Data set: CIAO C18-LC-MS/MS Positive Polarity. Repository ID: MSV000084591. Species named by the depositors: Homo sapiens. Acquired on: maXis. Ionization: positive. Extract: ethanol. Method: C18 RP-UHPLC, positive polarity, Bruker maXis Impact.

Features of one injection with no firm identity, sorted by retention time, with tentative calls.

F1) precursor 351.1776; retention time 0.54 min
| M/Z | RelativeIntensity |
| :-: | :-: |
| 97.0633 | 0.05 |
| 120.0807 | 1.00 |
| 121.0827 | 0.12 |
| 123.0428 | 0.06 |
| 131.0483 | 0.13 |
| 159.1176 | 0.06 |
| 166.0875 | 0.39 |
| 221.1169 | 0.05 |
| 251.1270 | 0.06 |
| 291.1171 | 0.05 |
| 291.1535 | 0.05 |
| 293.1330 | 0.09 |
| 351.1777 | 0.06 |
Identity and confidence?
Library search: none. No confident formula. By mass alone: 159.1176 C12H15+, 120.0807 C8H10N+. Possible markers: 120.0807 (phenylalanine immonium).

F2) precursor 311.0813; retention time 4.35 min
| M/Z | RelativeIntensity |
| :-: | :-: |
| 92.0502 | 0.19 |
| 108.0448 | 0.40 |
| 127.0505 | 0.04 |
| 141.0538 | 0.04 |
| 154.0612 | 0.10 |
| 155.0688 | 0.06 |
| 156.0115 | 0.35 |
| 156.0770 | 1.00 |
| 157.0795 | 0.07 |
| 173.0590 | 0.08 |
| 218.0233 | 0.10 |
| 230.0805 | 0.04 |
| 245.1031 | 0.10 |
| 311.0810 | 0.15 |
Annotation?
Likely Sulfadimethoxine, COc1cc(NS(=O)(=O)c2ccc(N)cc2)nc(OC)n1 (C12H14N4O4S, [M+H]+). Likely class: Benzene and substituted derivatives. Confidence 0.79.
Chance of each structure for C12H14N4O4S [M+H]+: Sulfadimethoxine, COc1cc(NS(=O)(=O)c2ccc(N)cc2)nc(OC)n1 (79%); sulphamoprine, COc1cc(OC)nc(NS(=O)(=O)c2ccc(N)cc2)n1 (9%); Sulfadoxine, COc1ncnc(NS(=O)(=O)c2ccc(N)cc2)c1OC (5%); not listed (7%)

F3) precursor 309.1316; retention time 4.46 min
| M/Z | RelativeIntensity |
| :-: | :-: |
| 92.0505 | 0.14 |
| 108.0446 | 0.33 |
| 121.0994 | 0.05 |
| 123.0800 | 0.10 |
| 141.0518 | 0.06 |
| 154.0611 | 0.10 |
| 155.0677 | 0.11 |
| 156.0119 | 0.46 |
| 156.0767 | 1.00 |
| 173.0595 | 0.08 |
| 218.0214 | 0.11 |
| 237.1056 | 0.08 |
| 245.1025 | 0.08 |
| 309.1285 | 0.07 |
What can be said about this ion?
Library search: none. No confident formula. By mass alone: 156.0767 C6H10N3O2+, 154.0611 C6H8N3O2+, 108.0446 C6H6NO+.

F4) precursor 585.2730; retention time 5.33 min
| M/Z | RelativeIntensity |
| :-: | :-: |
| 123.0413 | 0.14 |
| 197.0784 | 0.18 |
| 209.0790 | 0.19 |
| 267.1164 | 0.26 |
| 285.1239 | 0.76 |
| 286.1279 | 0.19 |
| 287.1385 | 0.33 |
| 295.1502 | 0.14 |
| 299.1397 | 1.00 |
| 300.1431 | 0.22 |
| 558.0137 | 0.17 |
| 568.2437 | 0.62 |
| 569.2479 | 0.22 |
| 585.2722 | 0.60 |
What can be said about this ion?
Best ion formula, uncertain: C33H37N4O6+.

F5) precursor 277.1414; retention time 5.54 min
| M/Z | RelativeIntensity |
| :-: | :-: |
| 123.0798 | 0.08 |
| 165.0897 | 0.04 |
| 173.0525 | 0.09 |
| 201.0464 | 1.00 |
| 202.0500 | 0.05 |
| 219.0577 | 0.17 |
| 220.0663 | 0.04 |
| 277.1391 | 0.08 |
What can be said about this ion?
Ion formula C14H22NaO4+; adduct and structure open. Another ion of the same compound would help confirm this. Much of the strong signal is not assigned to this ion.

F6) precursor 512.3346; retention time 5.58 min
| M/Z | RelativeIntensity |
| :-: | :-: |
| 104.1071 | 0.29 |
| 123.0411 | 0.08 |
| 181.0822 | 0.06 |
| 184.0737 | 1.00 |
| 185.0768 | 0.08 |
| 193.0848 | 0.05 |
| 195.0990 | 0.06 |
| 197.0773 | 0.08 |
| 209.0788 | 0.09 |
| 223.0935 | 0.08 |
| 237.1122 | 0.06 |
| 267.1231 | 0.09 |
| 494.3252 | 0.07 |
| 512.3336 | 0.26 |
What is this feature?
Best ion formula, uncertain: C24H51NO8P+. Likely class: Glycerophospholipids. Confidence 0.55.

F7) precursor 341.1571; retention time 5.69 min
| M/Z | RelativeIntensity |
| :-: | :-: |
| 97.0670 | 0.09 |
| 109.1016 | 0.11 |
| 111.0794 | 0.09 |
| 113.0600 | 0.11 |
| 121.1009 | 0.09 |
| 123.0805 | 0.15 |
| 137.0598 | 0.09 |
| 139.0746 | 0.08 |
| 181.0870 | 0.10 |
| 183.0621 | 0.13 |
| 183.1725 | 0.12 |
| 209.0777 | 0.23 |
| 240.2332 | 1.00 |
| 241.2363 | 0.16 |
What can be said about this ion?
Best ion formula, uncertain: C15H26NaO7+. The call may need more than this one scan. Much of the strong signal is not assigned to this ion.

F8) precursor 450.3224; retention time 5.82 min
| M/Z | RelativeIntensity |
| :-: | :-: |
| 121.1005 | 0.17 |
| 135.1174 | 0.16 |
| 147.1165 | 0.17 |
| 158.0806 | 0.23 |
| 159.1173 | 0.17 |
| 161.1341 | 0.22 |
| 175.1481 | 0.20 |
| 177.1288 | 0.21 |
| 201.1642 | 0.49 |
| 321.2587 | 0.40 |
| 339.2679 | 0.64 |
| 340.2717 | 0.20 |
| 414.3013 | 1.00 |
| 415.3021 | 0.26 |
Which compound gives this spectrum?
Likely Glycoursodeoxycholic acid, CC(CCC(=O)NCC(=O)O)C1CCC2C3C(O)CC4CC(O)CCC4(C)C3CCC12C (C26H43NO5, [M+H]+). Likely class: Steroids and steroid derivatives. Confidence 0.82.
Chance of each structure for C26H43NO5 [M+H]+: Glycoursodeoxycholic acid, CC(CCC(=O)NCC(=O)O)C1CCC2C3C(O)CC4CC(O)CCC4(C)C3CCC12C (82%); glycodeoxycholic acid, CC(CCC(=O)NCC(=O)O)C1CCC2C3CCC4CC(O)CCC4(C)C3CC(O)C12C (3%); not listed (15%)

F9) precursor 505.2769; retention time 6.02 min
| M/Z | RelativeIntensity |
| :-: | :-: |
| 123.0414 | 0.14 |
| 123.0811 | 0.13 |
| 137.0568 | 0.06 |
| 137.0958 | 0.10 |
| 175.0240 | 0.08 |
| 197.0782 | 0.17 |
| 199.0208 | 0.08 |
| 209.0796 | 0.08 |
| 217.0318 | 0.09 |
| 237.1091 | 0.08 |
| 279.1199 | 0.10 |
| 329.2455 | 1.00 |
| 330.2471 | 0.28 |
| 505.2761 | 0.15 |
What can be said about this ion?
Best ion formula, uncertain: C26H42NaO8+. Confidence 0.64.

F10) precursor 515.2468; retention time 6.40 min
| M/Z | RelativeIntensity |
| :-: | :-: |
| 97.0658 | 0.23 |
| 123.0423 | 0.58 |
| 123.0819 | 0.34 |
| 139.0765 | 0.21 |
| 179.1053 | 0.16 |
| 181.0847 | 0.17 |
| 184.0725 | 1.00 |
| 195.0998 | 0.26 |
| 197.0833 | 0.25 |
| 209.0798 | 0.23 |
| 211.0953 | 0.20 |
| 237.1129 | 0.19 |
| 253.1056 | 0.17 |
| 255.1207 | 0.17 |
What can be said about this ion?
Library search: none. No confident formula.

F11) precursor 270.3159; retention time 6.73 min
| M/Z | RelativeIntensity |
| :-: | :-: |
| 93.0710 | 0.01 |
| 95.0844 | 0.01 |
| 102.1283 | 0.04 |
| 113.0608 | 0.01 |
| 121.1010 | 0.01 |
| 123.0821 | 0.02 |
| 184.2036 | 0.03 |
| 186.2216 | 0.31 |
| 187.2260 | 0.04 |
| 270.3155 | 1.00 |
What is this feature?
Ion formula C18H40N+; adduct and structure open. Likely class: Organonitrogen compounds. A better scan would help confirm this. Confidence 0.97.

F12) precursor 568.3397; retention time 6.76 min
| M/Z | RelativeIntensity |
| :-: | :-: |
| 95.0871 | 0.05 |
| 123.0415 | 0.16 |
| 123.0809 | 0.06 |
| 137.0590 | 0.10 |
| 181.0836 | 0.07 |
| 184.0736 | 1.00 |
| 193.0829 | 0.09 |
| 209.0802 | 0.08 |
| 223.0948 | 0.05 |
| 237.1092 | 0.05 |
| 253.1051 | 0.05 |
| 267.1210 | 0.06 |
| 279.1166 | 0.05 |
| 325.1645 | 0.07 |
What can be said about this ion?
A weak lead: LPC 22:6, C30H50NO7P, [M+H]+. A better scan would help confirm this. Confidence 0.61.

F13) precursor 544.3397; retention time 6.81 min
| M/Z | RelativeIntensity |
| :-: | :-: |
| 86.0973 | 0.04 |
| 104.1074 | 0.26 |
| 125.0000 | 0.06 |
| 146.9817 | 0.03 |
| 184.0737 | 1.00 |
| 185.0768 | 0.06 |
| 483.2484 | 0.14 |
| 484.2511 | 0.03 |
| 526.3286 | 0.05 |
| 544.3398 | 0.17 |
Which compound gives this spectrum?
Probably LPC 20:4, C28H50NO7P, as [M+H]+. Confidence 0.88.

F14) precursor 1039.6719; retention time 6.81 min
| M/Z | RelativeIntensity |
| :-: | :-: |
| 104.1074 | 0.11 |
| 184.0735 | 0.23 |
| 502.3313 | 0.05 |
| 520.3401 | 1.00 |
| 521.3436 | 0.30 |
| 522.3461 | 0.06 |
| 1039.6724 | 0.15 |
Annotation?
Best ion formula, uncertain: C52H101N2O14P2+. Much of the strong signal is not assigned to this ion.

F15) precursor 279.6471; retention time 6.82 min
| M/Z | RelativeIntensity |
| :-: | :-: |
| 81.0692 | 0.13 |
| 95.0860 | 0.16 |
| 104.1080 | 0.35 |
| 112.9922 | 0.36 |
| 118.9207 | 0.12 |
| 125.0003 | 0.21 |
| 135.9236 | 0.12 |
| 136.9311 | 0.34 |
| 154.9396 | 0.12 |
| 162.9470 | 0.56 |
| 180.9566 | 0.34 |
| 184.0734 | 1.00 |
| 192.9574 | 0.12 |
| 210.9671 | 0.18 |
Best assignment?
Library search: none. No confident formula.

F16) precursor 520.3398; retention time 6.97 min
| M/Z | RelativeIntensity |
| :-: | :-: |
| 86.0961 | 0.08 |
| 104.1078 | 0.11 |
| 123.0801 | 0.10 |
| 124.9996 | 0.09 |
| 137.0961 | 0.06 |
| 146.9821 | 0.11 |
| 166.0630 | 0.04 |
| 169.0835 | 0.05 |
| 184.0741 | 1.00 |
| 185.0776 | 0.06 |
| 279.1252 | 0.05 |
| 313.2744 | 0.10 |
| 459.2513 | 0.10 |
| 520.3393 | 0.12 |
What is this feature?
A weak lead: LPC 18:2, C26H50NO7P, [M+H]+. Confidence 0.56.

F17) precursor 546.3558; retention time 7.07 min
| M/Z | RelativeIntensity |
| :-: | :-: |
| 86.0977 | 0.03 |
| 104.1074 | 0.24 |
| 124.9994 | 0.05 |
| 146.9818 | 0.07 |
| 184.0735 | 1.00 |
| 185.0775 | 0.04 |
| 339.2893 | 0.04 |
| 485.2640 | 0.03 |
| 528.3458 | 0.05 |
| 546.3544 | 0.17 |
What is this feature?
Probably LPC 20:3, C28H52NO7P, as [M+H]+. Confidence 0.72.

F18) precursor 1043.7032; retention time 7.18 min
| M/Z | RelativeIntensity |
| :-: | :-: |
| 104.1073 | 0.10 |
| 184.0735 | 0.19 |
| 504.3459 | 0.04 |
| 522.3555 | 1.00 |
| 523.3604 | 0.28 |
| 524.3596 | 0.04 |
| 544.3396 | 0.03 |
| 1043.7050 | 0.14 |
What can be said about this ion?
Ion formula C52H105N2O14P2+; adduct and structure open. Much of the strong signal is not assigned to this ion.

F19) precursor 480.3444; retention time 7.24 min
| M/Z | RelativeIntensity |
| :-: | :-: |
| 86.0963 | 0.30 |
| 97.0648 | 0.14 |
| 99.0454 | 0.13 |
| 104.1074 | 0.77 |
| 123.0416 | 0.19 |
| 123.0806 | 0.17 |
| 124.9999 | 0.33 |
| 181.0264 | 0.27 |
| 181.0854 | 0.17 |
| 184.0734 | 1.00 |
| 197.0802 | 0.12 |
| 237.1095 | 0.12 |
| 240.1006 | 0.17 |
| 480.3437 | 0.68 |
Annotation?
Probably LPC O-16:1, C24H50NO6P, as [M+H]+. Confidence 0.76.

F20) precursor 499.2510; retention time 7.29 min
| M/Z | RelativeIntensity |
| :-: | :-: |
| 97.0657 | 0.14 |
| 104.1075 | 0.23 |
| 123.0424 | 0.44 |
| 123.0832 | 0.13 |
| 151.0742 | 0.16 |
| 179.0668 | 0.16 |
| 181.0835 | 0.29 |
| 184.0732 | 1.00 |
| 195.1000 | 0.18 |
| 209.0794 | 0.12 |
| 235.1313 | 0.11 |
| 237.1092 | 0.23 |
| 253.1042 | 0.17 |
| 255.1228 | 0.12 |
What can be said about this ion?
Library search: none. No confident formula. By mass alone: 104.1075 C5H14NO+. Possible markers: 104.1075 (choline).

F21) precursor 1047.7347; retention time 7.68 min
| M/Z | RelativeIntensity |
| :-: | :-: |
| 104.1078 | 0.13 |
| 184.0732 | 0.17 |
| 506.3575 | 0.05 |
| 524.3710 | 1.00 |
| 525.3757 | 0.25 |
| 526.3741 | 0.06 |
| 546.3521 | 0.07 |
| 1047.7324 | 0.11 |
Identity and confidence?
Ion formula C52H109N2O14P2+; adduct and structure open. Much of the strong signal is not assigned to this ion.

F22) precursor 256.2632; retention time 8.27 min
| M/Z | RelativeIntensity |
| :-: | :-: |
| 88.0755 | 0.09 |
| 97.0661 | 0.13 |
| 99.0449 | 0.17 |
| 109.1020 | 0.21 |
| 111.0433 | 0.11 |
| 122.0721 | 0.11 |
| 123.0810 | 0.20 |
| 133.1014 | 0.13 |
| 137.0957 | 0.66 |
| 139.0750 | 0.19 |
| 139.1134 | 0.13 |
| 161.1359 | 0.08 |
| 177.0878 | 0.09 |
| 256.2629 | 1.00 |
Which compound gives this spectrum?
Best ion formula, uncertain: C16H34NO+. A better scan would help confirm this.

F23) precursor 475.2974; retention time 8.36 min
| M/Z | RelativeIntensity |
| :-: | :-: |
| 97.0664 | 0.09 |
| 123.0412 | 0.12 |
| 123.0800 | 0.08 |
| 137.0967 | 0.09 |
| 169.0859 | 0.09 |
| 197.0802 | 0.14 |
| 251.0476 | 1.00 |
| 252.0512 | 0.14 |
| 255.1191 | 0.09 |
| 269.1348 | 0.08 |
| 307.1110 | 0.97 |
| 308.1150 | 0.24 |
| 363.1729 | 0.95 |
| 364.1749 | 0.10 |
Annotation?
[M+H]+ of C28H43O4P; best candidate, uncertain: bis(2,4-ditert-butylphenyl) hydrogen phosphate, CC(C)(C)c1ccc(OP(=O)(O)Oc2ccc(C(C)(C)C)cc2C(C)(C)C)c(C(C)(C)C)c1. Confidence 0.67.
Chance of each structure for C28H43O4P [M+H]+: bis(2,4-ditert-butylphenyl) hydrogen phosphate, CC(C)(C)c1ccc(OP(=O)(O)Oc2ccc(C(C)(C)C)cc2C(C)(C)C)c(C(C)(C)C)c1 (67%); not listed (33%)

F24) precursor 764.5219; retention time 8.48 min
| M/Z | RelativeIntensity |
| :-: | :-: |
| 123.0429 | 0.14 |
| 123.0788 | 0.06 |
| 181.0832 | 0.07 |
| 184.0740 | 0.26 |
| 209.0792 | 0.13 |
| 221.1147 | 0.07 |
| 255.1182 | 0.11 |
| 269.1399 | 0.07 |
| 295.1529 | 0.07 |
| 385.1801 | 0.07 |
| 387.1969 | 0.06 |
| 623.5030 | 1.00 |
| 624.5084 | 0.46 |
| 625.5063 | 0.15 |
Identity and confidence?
Best ion formula, uncertain: C43H75NO8P+.

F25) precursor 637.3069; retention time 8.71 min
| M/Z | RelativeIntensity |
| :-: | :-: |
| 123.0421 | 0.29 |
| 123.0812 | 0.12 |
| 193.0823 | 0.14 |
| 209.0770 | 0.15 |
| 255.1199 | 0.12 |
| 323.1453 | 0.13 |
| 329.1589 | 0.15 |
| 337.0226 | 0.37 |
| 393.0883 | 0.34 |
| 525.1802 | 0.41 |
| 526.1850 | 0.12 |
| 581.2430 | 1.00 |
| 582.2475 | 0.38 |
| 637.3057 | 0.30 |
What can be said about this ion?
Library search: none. No confident formula.

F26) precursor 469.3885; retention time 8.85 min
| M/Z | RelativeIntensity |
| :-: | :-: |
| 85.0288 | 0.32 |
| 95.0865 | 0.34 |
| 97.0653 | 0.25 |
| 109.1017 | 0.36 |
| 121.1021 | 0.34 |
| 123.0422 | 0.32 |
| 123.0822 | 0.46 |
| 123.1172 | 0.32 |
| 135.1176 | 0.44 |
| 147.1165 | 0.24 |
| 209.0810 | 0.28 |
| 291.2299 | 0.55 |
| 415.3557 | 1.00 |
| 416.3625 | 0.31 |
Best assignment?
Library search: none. No confident formula. By mass alone: 135.1176 C10H15+, 123.1172 C9H15+, 109.1017 C8H13+, 97.0653 C6H9O+, 85.0288 C4H5O2+.

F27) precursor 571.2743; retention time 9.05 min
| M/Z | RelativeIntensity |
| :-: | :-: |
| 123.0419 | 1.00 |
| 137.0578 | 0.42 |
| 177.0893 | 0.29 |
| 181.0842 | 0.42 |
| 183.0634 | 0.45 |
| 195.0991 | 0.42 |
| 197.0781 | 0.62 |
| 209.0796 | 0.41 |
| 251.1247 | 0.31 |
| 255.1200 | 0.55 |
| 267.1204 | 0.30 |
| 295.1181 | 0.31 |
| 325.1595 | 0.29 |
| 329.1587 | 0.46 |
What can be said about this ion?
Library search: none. No confident formula.

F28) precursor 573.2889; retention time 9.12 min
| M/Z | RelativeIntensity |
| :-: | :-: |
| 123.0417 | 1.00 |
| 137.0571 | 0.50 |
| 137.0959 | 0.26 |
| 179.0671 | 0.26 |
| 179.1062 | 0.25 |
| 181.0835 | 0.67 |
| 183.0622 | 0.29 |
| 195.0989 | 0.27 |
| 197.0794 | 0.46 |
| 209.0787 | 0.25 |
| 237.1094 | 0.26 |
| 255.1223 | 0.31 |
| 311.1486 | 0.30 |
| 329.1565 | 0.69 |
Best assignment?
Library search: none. No confident formula.

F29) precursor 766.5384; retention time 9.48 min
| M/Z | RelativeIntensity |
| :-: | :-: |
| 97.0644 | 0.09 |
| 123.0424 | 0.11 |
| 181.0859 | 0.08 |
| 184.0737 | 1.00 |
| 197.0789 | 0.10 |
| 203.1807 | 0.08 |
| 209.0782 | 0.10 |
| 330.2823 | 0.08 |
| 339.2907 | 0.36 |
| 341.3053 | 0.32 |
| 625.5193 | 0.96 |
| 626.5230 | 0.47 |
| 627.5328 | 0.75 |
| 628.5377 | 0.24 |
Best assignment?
Ion formula C43H77NO8P+; adduct and structure open.
